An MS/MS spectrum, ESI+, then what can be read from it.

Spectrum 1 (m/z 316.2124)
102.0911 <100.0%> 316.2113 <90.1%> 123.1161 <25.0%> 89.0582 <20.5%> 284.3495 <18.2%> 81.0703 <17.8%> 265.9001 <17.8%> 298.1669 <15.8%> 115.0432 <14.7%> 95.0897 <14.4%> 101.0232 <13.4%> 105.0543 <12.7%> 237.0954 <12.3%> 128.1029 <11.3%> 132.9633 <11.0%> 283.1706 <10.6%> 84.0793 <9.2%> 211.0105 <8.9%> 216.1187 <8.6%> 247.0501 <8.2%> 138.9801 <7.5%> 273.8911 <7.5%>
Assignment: Best ion formula, uncertain: C16H30NO5+. Observed at 53 s.

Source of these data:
Organism or sample type: Homo sapiens
Mass spectrometer: maXis
Preparation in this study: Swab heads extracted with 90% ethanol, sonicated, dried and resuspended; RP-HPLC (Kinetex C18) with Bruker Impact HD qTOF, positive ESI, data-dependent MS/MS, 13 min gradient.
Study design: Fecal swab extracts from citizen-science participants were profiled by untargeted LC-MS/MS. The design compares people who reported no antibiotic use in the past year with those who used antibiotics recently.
Method: RP C18 LC-MS/MS positive, maXis qTOF
Extract: 90% ethanol
Material: feces (swab extract)
Data set: AMG 500 antibiotics 09222016
